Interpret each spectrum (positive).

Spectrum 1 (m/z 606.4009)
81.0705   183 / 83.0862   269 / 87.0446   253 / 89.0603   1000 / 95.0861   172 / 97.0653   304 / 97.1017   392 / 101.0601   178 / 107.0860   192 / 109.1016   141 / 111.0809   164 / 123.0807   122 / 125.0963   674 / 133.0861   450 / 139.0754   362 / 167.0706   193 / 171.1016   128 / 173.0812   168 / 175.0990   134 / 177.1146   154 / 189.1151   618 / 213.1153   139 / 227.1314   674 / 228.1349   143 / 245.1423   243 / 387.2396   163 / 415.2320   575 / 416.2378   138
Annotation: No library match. Ranked ion formulas (unconfirmed): C34H56NO8+ 0.47. Fragments with one fitting formula: 171.1016 C9H15O3+, 125.0963 C8H13O+, 123.0807 C8H11O+, 111.0809 C7H11O+, 109.1016 C8H13+, 107.0860 C8H11+, 101.0601 C5H9O2+, 97.1017 C7H13+, 97.0653 C6H9O+, 95.0861 C7H11+, 89.0603 C4H9O2+, 87.0446 C4H7O2+, 83.0862 C6H11+, 81.0705 C6H9+. Often a marker: 89.0603 (polyethylene glycol unit); isomers are possible. Observed at 261 s.

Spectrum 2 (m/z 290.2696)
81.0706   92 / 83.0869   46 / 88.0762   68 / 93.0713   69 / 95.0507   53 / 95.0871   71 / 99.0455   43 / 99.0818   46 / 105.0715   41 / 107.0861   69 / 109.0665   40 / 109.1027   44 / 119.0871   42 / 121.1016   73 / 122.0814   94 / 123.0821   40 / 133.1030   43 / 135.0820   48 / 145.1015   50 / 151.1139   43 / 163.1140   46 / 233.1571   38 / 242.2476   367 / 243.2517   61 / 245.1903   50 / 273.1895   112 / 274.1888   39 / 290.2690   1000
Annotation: Ion formula probably C16H36NO3+. A better scan would help confirm this. Observed at 270 s.

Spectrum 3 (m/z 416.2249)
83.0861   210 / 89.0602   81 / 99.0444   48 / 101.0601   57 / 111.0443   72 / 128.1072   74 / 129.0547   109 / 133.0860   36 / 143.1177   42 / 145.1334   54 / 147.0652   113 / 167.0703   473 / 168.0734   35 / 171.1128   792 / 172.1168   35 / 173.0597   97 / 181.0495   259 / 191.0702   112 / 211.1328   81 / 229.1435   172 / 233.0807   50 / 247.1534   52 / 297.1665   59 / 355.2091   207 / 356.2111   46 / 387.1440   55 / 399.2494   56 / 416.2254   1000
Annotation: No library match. No confident formula. Fragments with one fitting formula: 129.0547 C6H9O3+, 128.1072 C7H14NO+, 111.0443 C6H7O2+, 101.0601 C5H9O2+, 99.0444 C5H7O2+, 89.0602 C4H9O2+, 83.0861 C6H11+. Observed at 226 s.

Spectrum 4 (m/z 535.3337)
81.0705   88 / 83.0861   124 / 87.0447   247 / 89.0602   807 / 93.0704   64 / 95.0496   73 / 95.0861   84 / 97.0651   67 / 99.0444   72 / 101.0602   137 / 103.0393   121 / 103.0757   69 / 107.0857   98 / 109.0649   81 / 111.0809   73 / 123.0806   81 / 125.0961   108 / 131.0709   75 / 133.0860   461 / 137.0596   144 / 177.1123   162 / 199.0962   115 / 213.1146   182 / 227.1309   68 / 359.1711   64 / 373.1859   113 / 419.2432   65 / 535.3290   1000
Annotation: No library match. Ranked ion formulas (unconfirmed): C24H47N4O9+ 0.14. Fragments with one fitting formula: 131.0709 C6H11O3+, 125.0961 C8H13O+, 123.0806 C8H11O+, 111.0809 C7H11O+, 109.0649 C7H9O+, 107.0857 C8H11+, 103.0757 C5H11O2+, 103.0393 C4H7O3+, 101.0602 C5H9O2+, 99.0444 C5H7O2+, 97.0651 C6H9O+, 95.0861 C7H11+, 95.0496 C6H7O+, 93.0704 C7H9+, 89.0602 C4H9O2+, 87.0447 C4H7O2+, 83.0861 C6H11+, 81.0705 C6H9+. Often a marker: 89.0602 (polyethylene glycol unit); isomers are possible. Observed at 232 s.

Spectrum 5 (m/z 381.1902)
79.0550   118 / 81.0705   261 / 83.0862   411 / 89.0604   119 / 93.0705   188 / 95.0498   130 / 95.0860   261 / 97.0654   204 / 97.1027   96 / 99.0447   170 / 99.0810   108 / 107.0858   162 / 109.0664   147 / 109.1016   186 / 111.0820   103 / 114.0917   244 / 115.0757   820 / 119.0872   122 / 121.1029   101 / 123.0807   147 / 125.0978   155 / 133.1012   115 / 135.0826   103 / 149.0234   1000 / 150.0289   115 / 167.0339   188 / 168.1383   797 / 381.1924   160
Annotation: Ion formula probably C20H29O7+. Observed at 266 s.
Assigned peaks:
- 79.0550 C6H7+
- 81.0705 C6H9+
- 83.0862 C6H11+
- 89.0604 C4H9O2+
- 93.0705 C7H9+
- 95.0498 C6H7O+
- 95.0860 C7H11+
- 97.0654 C6H9O+
- 99.0447 C5H7O2+
- 99.0810 C6H11O+
- 107.0858 C8H11+
- 109.1016 C8H13+
- 115.0757 C6H11O2+
- 123.0807 C8H11O+
- 149.0234 C8H5O3+
- 167.0339 C8H7O4+
- 381.1924 precursor

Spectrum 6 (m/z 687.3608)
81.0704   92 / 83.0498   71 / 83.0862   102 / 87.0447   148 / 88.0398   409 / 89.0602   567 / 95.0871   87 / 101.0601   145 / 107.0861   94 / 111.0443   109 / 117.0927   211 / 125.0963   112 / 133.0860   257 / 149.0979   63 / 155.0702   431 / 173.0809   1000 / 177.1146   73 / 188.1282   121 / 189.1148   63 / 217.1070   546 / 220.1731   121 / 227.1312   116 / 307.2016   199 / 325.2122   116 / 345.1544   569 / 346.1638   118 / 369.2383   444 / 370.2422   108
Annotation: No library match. No confident formula. Fragments with one fitting formula: 125.0963 C8H13O+, 111.0443 C6H7O2+, 107.0861 C8H11+, 101.0601 C5H9O2+, 89.0602 C4H9O2+, 88.0398 C3H6NO2+, 87.0447 C4H7O2+, 83.0862 C6H11+, 83.0498 C5H7O+, 81.0704 C6H9+. Often a marker: 89.0602 (polyethylene glycol unit); isomers are possible. Observed at 268 s.

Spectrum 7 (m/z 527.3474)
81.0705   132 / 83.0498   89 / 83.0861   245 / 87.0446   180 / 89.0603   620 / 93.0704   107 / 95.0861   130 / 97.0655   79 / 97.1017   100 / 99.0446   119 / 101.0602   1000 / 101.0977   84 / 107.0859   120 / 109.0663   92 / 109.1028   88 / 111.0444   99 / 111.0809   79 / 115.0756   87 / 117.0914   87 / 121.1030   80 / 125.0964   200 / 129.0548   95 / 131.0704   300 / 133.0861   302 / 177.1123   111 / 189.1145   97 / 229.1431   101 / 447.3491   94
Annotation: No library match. No confident formula. Fragments with one fitting formula: 131.0704 C6H11O3+, 129.0548 C6H9O3+, 125.0964 C8H13O+, 117.0914 C6H13O2+, 115.0756 C6H11O2+, 111.0809 C7H11O+, 111.0444 C6H7O2+, 107.0859 C8H11+, 101.0602 C5H9O2+, 99.0446 C5H7O2+, 97.1017 C7H13+, 97.0655 C6H9O+, 95.0861 C7H11+, 93.0704 C7H9+, 89.0603 C4H9O2+, 87.0446 C4H7O2+, 83.0861 C6H11+, 83.0498 C5H7O+, 81.0705 C6H9+. Often a marker: 89.0603 (polyethylene glycol unit); isomers are possible. Observed at 270 s.

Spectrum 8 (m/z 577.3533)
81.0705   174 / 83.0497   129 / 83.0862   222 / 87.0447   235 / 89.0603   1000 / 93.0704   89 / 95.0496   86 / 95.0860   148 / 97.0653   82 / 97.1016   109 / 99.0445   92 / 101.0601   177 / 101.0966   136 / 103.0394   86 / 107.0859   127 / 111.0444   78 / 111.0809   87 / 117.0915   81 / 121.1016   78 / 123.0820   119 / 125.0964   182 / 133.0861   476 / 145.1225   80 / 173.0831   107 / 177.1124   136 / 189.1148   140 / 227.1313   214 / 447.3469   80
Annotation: Ion formula probably C25H49N6O9+. This spectrum alone may not be enough to confirm it. Observed at 272 s.
Assigned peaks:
- 81.0705 C6H9+
- 83.0497 C5H7O+
- 83.0862 C6H11+
- 87.0447 C4H7O2+
- 89.0603 C4H9O2+
- 93.0704 C7H9+
- 95.0496 C6H7O+
- 95.0860 C7H11+
- 97.0653 C6H9O+
- 97.1016 C7H13+
- 99.0445 C5H7O2+
- 101.0601 C5H9O2+
- 101.0966 C6H13O+
- 103.0394 C4H7O3+
- 107.0859 C8H11+
- 111.0444 C6H7O2+
- 111.0809 C7H11O+
- 117.0915 C6H13O2+
- 121.1016 C9H13+
- 125.0964 C8H13O+
- 145.1225 C8H17O2+
- 173.0831 C9H9N4+
- 177.1124 C8H17O4+
- 227.1313 C15H17NO+•
- 447.3469 C24H43N6O2+ (loss of CH6O7)

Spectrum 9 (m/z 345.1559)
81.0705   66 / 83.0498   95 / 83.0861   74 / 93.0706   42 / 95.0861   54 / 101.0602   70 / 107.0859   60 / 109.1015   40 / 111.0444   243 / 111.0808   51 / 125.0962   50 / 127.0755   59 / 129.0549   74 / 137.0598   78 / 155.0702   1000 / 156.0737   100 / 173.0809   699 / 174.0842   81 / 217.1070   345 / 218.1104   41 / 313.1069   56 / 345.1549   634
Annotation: Ion formula probably C16H25O8+. Observed at 229 s.
Assigned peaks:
- 81.0705 C6H9+
- 83.0498 C5H7O+
- 83.0861 C6H11+
- 93.0706 C7H9+
- 95.0861 C7H11+
- 101.0602 C5H9O2+
- 107.0859 C8H11+
- 109.1015 C8H13+
- 111.0444 C6H7O2+
- 111.0808 C7H11O+
- 125.0962 C8H13O+
- 127.0755 C7H11O2+
- 129.0549 C6H9O3+
- 137.0598 C8H9O2+
- 155.0702 C8H11O3+ (loss of C8H14O5)
- 173.0809 C8H13O4+ (loss of C8H12O4)
- 217.1070 C10H17O5+ (loss of C6H8O3)
- 345.1549 precursor

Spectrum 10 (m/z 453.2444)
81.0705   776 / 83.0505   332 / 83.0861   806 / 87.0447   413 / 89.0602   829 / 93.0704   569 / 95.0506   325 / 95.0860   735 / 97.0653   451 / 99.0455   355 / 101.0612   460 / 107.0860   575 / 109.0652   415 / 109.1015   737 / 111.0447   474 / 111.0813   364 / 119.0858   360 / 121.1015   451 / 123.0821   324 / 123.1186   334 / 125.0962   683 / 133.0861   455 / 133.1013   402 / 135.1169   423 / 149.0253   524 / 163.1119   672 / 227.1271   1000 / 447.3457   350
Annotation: Possibly a dimer of the ion at 227.1271. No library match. No confident formula. Fragments with one fitting formula: 163.1119 C11H15O+, 135.1169 C10H15+, 125.0962 C8H13O+, 121.1015 C9H13+, 119.0858 C9H11+, 111.0813 C7H11O+, 111.0447 C6H7O2+, 109.1015 C8H13+, 109.0652 C7H9O+, 107.0860 C8H11+, 97.0653 C6H9O+, 95.0860 C7H11+, 93.0704 C7H9+, 89.0602 C4H9O2+, 87.0447 C4H7O2+, 83.0861 C6H11+, 81.0705 C6H9+. Often a marker: 89.0602 (polyethylene glycol unit); isomers are possible. Observed at 271 s.

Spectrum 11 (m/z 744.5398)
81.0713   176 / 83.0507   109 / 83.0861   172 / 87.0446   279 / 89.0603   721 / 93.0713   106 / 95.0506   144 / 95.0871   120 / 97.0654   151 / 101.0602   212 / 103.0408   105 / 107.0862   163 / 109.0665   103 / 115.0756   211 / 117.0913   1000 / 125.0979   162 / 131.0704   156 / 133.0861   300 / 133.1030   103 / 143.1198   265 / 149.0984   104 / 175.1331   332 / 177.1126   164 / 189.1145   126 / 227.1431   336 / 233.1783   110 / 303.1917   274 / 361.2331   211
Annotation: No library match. No confident formula. Fragments with one fitting formula: 131.0704 C6H11O3+, 117.0913 C6H13O2+, 115.0756 C6H11O2+, 107.0862 C8H11+, 101.0602 C5H9O2+, 97.0654 C6H9O+, 89.0603 C4H9O2+, 87.0446 C4H7O2+, 83.0861 C6H11+. Often a marker: 89.0603 (polyethylene glycol unit); isomers are possible. Observed at 272 s.

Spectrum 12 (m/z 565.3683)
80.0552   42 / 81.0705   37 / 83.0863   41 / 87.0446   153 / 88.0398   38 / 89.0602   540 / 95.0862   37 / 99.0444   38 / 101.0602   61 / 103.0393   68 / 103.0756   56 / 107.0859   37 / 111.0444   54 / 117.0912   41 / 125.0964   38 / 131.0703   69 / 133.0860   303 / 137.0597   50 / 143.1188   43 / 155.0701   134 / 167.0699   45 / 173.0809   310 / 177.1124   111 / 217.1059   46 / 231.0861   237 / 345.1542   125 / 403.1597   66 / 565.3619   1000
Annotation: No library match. Ranked ion formulas (unconfirmed): C27H53N2O10+ 0.12. Fragments with one fitting formula: 143.1188 C7H15N2O+, 131.0703 C6H11O3+, 125.0964 C8H13O+, 117.0912 C6H13O2+, 111.0444 C6H7O2+, 107.0859 C8H11+, 103.0756 C5H11O2+, 103.0393 C4H7O3+, 101.0602 C5H9O2+, 99.0444 C5H7O2+, 95.0862 C7H11+, 89.0602 C4H9O2+, 88.0398 C3H6NO2+, 87.0446 C4H7O2+, 83.0863 C6H11+, 81.0705 C6H9+. Often a marker: 89.0602 (polyethylene glycol unit); isomers are possible. Observed at 232 s.

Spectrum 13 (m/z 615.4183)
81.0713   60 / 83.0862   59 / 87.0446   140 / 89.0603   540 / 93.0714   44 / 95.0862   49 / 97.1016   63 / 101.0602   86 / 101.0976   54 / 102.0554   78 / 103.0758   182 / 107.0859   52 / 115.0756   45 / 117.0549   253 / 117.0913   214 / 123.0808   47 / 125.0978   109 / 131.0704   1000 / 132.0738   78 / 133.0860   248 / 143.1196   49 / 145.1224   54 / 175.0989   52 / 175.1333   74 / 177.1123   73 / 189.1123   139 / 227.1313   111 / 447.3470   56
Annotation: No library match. No confident formula. Fragments with one fitting formula: 145.1224 C8H17O2+, 131.0704 C6H11O3+, 117.0913 C6H13O2+, 117.0549 C5H9O3+, 107.0859 C8H11+, 103.0758 C5H11O2+, 102.0554 C4H8NO2+, 101.0602 C5H9O2+, 97.1016 C7H13+, 89.0603 C4H9O2+, 87.0446 C4H7O2+, 83.0862 C6H11+. Often a marker: 89.0603 (polyethylene glycol unit); isomers are possible. Observed at 260 s.

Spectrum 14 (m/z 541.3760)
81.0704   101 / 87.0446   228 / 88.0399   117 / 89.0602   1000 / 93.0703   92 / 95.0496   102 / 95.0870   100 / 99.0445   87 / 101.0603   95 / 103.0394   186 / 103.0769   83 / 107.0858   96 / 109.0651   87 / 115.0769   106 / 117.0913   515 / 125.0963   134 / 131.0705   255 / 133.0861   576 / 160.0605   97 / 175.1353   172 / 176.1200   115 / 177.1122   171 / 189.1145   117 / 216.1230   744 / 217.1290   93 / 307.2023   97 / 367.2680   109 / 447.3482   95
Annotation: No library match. No confident formula. Fragments with one fitting formula: 131.0705 C6H11O3+, 125.0963 C8H13O+, 117.0913 C6H13O2+, 109.0651 C7H9O+, 107.0858 C8H11+, 103.0394 C4H7O3+, 101.0603 C5H9O2+, 99.0445 C5H7O2+, 95.0496 C6H7O+, 93.0703 C7H9+, 89.0602 C4H9O2+, 88.0399 C3H6NO2+, 87.0446 C4H7O2+, 81.0704 C6H9+. Often a marker: 89.0602 (polyethylene glycol unit); isomers are possible. Observed at 234 s.

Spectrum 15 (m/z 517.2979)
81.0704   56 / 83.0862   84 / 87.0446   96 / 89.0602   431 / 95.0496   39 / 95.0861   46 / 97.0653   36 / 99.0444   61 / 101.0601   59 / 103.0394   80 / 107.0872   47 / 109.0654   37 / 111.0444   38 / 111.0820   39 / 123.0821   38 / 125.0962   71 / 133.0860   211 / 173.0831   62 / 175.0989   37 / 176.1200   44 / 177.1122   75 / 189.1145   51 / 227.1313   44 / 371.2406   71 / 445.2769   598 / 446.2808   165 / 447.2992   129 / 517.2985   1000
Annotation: Ion formula probably C22H41N6O8+. This spectrum alone may not be enough to confirm it. Observed at 247 s.
Assigned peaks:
- 81.0704 C6H9+
- 83.0862 C6H11+
- 87.0446 C4H7O2+
- 89.0602 C4H9O2+
- 95.0496 C6H7O+
- 95.0861 C7H11+
- 97.0653 C6H9O+
- 99.0444 C5H7O2+
- 101.0601 C5H9O2+
- 103.0394 C4H7O3+
- 109.0654 C7H9O+
- 111.0444 C6H7O2+
- 125.0962 C8H13O+
- 173.0831 C9H9N4+
- 175.0989 C9H11N4+
- 177.1122 C8H17O4+
- 189.1145 C10H13N4+
- 371.2406 C16H31N6O4+ (loss of C6H10O4)
- 445.2769 C19H37N6O6+ (loss of C3H4O2)
- 517.2985 precursor

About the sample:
Source given for the study: environmental samples
Mass spectrometer: Q Exactive
Study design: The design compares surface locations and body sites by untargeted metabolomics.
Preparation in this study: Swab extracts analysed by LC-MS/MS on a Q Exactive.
Material: car surface swab
Area: back
Title: MS Human habitat Group 3
Repository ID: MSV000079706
